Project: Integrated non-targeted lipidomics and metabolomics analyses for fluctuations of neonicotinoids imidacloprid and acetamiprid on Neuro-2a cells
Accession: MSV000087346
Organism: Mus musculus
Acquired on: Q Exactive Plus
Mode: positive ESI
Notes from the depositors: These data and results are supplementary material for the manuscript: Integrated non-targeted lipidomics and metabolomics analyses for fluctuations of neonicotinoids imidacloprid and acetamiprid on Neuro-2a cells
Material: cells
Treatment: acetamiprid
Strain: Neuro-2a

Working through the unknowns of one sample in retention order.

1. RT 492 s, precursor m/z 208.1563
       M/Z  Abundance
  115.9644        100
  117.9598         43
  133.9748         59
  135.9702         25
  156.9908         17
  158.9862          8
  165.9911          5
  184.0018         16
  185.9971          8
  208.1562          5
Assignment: Ion formula probably C10H18N5+. The call may need more than this one scan. Much of the strong signal is not assigned to this ion.

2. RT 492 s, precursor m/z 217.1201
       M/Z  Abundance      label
   80.9486         62
   90.9772         22
   95.0609         18  C5H7N2+
  109.0764         20  C6H9N2+
  110.0718         30  C5H8N3+
  122.0716         20 C6H8N3+ (loss of C4H5N3)
  133.0762         23 C8H9N2+ (loss of C2H4N4)
  134.0715         42 C7H8N3+ (loss of C3H5N3)
  135.0666         21 C6H7N4+ (loss of C4H6N2)
  136.0870         30 C7H10N3+ (loss of C3H3N3)
  148.0869         24 C8H10N3+ (loss of C2H3N3)
  149.0823         28 C7H9N4+ (loss of C3H4N2)
  151.9409         51
  153.9371         44
  158.0715         26 C9H8N3+ (loss of CH5N3)
  160.0868         17 C9H10N3+ (loss of CH3N3)
  174.1025         19
  174.9571         20
  175.0981        100 C9H11N4+ (loss of CH2N2)
  176.0931         39 C8H10N5+ (loss of C2H3N)
  176.1054         20 C9H12N4+•
  176.1185         18
  176.9534         17
  177.1006         26 C8H11N5+•
  177.1136         24
  189.1133         24
  201.1140         26
  217.1209         78 C10H13N6+ precursor
Assignment: Ion formula probably C10H13N6+. This scan alone may not settle the call.

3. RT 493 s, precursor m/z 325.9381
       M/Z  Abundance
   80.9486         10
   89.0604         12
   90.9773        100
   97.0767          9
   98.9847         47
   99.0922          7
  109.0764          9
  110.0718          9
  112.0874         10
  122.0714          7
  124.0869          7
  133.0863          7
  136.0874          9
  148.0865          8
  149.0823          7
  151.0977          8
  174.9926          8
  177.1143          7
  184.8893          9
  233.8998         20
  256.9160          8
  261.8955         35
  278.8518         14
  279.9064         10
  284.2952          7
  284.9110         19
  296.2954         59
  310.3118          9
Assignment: Reads as inorganic or metal-containing ion. This scan alone may not settle the call.

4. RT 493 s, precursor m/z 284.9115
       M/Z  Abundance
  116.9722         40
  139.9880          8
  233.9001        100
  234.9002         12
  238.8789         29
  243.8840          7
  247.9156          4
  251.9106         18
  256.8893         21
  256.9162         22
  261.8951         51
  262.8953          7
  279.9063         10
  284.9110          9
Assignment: Reads as inorganic or metal-containing ion.

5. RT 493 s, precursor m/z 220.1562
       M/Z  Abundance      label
   82.9456         20
   85.0767         19  C4H9N2+
   95.0610         19  C5H7N2+
   97.0766         28  C5H9N2+
  109.0765         39  C6H9N2+
  110.0718         43  C5H8N3+
  111.0921         40 C6H11N2+
  112.0874         66 C5H10N3+
  123.0918         21 C7H11N2+ (loss of C4H7N3)
  124.0872         25 C6H10N3+ (loss of C5H8N2)
  136.0871         62 C7H10N3+ (loss of C4H8N2)
  137.0822         40 C6H9N4+ (loss of C5H9N)
  137.1073         26 C8H13N2+ (loss of C3H5N3)
  138.1027         44 C7H12N3+ (loss of C4H6N2)
  150.1028         21 C8H12N3+ (loss of C3H6N2)
  151.0978         30 C7H11N4+ (loss of C4H7N)
  156.9697         27
  161.0821         23 C8H9N4+ (loss of C3H9N)
  162.1026         42 C9H12N3+ (loss of C2H6N2)
  163.0978         24 C8H11N4+ (loss of C3H7N)
  177.1136         60
  178.1090         52 C8H12N5+ (loss of C3H6)
  178.1329         21
  179.1294         31 C9H15N4+ (loss of C2H3N)
  202.1091         26
  203.1288         36
  204.1246         18 C10H14N5+ (loss of CH4)
  220.1557        100 C11H18N5+ precursor
Assignment: Ion formula probably C11H18N5+.

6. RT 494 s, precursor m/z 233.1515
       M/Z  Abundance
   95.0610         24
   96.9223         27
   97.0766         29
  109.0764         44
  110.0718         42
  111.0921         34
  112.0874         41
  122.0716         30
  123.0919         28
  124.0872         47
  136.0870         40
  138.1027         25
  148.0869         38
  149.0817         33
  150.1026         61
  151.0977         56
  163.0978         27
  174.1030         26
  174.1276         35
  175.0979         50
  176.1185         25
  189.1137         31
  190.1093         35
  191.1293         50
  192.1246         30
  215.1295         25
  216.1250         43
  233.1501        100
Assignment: Neutral losses: NH3 to 216.1250. Fragments with one fitting formula: 174.1276 C12H16N+, 174.1030 C10H12N3+, 150.1026 C8H12N3+, 148.0869 C8H10N3+, 138.1027 C7H12N3+, 136.0870 C7H10N3+, 124.0872 C6H10N3+, 122.0716 C6H8N3+, 112.0874 C5H10N3+, 111.0921 C6H11N2+, 110.0718 C5H8N3+, 97.0766 C5H9N2+. Commonly read as 110.0718 (histidine immonium), though other structures fit. Candidate ion formulas, none certain: C11H17N6+ (score 0.48, explains 91%). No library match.

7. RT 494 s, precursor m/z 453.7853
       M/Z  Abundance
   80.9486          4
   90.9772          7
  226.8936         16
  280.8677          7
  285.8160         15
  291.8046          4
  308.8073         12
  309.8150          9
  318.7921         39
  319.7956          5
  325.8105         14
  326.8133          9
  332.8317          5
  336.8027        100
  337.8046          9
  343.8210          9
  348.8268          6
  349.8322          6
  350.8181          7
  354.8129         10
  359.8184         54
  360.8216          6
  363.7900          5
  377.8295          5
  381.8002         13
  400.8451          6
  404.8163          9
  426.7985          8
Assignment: Reads as inorganic or metal-containing ion.

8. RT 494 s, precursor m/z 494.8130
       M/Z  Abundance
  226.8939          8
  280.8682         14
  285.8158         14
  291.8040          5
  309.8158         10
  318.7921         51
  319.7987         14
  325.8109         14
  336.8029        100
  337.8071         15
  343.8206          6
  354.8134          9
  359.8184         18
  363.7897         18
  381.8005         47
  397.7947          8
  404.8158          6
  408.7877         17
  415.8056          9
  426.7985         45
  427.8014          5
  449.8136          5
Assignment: Reads as inorganic or metal-containing ion.

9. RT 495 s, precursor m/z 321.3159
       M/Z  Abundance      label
   55.0550         13    C4H7+
   57.0708         25    C4H9+
   67.0551         17    C5H7+
   69.0707         64    C5H9+
   71.0863         21   C5H11+
   81.0706         54    C6H9+
   83.0862         80   C6H11+
   85.1018         15   C6H13+
   93.0705         10    C7H9+
   95.0861         80   C7H11+
   97.1018        100   C7H13+
  107.0859         12   C8H11+
  109.1017         60   C8H13+
  111.0809         11  C7H11O+
  111.1173         48   C8H15+
  121.1016         30   C9H13+
  123.1172         34   C9H15+
  125.1327         14   C9H17+
  135.1171         42  C10H15+
  137.1326         15  C10H17+
  149.0188         33
  149.1328         24  C11H17+
  163.1486         10  C12H19+
  184.8893         41
  282.3161         20
  299.0622         34
  303.3049         30 C22H39+ (loss of H2O)
  321.3160         56 C22H41O+ precursor
Assignment: Likely formula C22H42O2 ([M+H-H2O]+, ion C22H41O+). Class: Fatty Acyls.

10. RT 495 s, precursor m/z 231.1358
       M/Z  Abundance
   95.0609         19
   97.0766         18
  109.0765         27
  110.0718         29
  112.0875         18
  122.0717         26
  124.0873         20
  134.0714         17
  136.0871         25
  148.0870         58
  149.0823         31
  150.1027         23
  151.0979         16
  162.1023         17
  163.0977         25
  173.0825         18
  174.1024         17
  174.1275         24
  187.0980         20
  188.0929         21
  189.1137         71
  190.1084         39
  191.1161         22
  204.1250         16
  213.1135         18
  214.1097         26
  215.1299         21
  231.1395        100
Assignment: Neutral losses: NH3 to 214.1097, HCN to 204.1250. Fragments with one fitting formula: 174.1275 C12H16N+, 174.1024 C10H12N3+, 150.1027 C8H12N3+, 148.0870 C8H10N3+, 136.0871 C7H10N3+, 134.0714 C7H8N3+, 124.0873 C6H10N3+, 122.0717 C6H8N3+, 112.0875 C5H10N3+, 110.0718 C5H8N3+, 109.0765 C6H9N2+, 97.0766 C5H9N2+, 95.0609 C5H7N2+. Commonly read as 110.0718 (histidine immonium), though other structures fit. Formula: undetermined. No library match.

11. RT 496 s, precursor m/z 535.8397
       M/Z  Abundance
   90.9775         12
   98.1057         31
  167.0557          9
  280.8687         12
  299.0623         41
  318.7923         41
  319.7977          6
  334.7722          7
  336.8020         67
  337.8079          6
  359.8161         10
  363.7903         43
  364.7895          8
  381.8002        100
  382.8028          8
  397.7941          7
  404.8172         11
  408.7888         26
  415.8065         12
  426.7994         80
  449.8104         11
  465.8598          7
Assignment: Reads as inorganic or metal-containing ion.

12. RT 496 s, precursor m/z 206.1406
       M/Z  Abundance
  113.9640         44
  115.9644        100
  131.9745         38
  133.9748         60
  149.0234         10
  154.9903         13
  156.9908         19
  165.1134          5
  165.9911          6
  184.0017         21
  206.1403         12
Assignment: Ion formula probably C10H16N5+. The call may need more than this one scan. Much of the strong signal is not assigned to this ion.

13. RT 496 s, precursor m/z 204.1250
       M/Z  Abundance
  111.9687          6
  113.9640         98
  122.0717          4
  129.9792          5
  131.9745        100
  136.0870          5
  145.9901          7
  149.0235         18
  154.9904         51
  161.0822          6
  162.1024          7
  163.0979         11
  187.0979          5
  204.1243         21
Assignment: Ion formula probably C10H14N5+. The call may need more than this one scan. Much of the strong signal is not assigned to this ion.

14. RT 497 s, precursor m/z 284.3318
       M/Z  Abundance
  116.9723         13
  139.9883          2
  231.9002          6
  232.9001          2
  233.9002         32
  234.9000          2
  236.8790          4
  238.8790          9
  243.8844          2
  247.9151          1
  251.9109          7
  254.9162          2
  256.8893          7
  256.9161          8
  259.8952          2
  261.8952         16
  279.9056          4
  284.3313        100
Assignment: Reads as inorganic or metal-containing ion.

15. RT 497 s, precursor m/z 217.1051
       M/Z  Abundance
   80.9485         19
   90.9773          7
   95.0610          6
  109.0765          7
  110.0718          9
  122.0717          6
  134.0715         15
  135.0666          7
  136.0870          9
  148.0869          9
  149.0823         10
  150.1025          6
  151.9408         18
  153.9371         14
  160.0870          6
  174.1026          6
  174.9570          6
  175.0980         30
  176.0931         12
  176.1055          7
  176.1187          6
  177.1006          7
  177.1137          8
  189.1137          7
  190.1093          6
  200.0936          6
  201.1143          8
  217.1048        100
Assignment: Fragments with one fitting formula: 150.1025 C8H12N3+, 148.0869 C8H10N3+, 136.0870 C7H10N3+, 134.0715 C7H8N3+, 122.0717 C6H8N3+, 110.0718 C5H8N3+, 109.0765 C6H9N2+, 95.0610 C5H7N2+. Commonly read as 110.0718 (histidine immonium), though other structures fit. Formula: undetermined. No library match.

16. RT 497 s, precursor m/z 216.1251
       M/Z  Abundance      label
   80.9486         43
   90.9773         17
  110.0717         13  C5H8N3+
  128.1074         10
  133.0762         12 C8H9N2+ (loss of C3H5N3)
  133.9305         11
  134.0716         29 C7H8N3+ (loss of C4H6N2)
  135.0666         17 C6H7N4+ (loss of C5H7N)
  147.0667         10 C7H7N4+ (loss of C4H7N)
  148.0869         17 C8H10N3+ (loss of C3H4N2)
  149.0823         18 C7H9N4+ (loss of C4H5N)
  151.9408         51
  169.9514         14
  170.1178         11
  173.0823         21 C9H9N4+ (loss of C2H5N)
  174.0774         19 C8H8N5+ (loss of C3H6)
  174.1023         18 C10H12N3+ (loss of CH2N2)
  174.9572         19
  175.0981         54 C9H11N4+ (loss of C2H3N)
  176.0929         24 C8H10N5+ (loss of C3H4)
  176.1058         15 C9H12N4+•
  177.1009         19 C8H11N5+•
  188.0935         16 C9H10N5+ (loss of C2H4)
  189.1134         18 C10H13N4+ (loss of HCN)
  192.0192         14
  199.0983         13 C11H11N4+ (loss of NH3)
  200.0930         11 C10H10N5+ (loss of CH4)
  216.1252        100 C11H14N5+ precursor
Assignment: Ion formula probably C11H14N5+. This scan alone may not settle the call.

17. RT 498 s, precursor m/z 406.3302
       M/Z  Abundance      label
   69.0603          4
  360.3239        100 C22H43NNaO+ (loss of CH2O2)
  361.3271         18
  406.3295         19 C23H45NNaO3+ precursor
Assignment: Ion formula probably C23H45NNaO3+. This scan alone may not settle the call.
Structure candidates for C23H45NO3 [M+Na]+, most likely first: Serinolamide A, CCCCCCCCCCCCCC=CCCC(=O)N(C)C(CO)COC, p=0.19 | 11-(dodecanoylamino)undecanoic acid, CCCCCCCCCCCC(=O)NCCCCCCCCCCC(=O)O, p=0.03 | not listed, p=0.78

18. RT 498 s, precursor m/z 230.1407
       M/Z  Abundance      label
   95.0610          8  C5H7N2+
  109.0764          9  C6H9N2+
  110.0717         12  C5H8N3+
  122.0716         12  C6H8N3+
  130.1229          9
  134.0716          8 C7H8N3+ (loss of C5H8N2)
  136.0871          9 C7H10N3+ (loss of C5H6N2)
  146.0713          8 C8H8N3+ (loss of C4H8N2)
  147.0666         10 C7H7N4+ (loss of C5H9N)
  148.0869         24 C8H10N3+ (loss of C4H6N2)
  149.0824         16 C7H9N4+ (loss of C5H7N)
  161.0822         12 C8H9N4+ (loss of C4H7N)
  162.1027          7 C9H12N3+ (loss of C3H4N2)
  163.0978         10 C8H11N4+ (loss of C4H5N)
  172.0869          7 C10H10N3+ (loss of C2H6N2)
  173.0825          8 C9H9N4+ (loss of C3H7N)
  175.0978          7 C9H11N4+ (loss of C3H5N)
  187.0981         17 C10H11N4+ (loss of C2H5N)
  188.0932         25 C9H10N5+ (loss of C3H6)
  189.1002          7
  189.1145         25 C10H13N4+ (loss of C2H3N)
  190.1087         13 C9H12N5+ (loss of C3H4)
  191.1167         10 C9H13N5+•
  202.1092         12 C10H12N5+ (loss of C2H4)
  204.1247          7 C10H14N5+ (loss of C2H2)
  213.1135         10 C12H13N4+ (loss of NH3)
  214.1098         12 C11H12N5+ (loss of CH4)
  230.1404        100 C12H16N5+ precursor
Assignment: Ion formula probably C12H16N5+. The call may need more than this one scan.

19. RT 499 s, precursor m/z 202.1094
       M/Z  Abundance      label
   83.0611          5  C4H7N2+
   95.0610          6  C5H7N2+
  111.9687         17
  119.0607          6 C7H7N2+ (loss of C3H5N3)
  120.0560         14 C6H6N3+ (loss of C4H6N2)
  121.0764          6 C7H9N2+ (loss of C3H3N3)
  122.0716          7 C6H8N3+ (loss of C4H4N2)
  129.9791         22
  132.9672          8
  133.0761          5 C8H9N2+ (loss of C2H3N3)
  134.0714         18 C7H8N3+ (loss of C3H4N2)
  135.0668         11 C6H7N4+ (loss of C4H5N)
  136.0871          8 C7H10N3+ (loss of C3H2N2)
  148.0870          7 C8H10N3+ (loss of C2H2N2)
  152.9950         18
  159.0668          5 C8H7N4+ (loss of C2H5N)
  160.0870         19 C9H10N3+ (loss of CH2N2)
  161.0824         83 C8H9N4+ (loss of C2H3N)
  162.0777         11 C7H8N5+ (loss of C3H4)
  162.0900         24 C8H10N4+•
  162.1029          9 C9H12N3+ (loss of CN2)
  174.1028          6
  175.0980         24 C9H11N4+ (loss of HCN)
  178.9600          7
  179.0930         14
  185.0824          8 C10H9N4+ (loss of NH3)
  186.1030          7
  202.1089        100 C10H12N5+ precursor
Assignment: Ion formula probably C10H12N5+. The call may need more than this one scan.
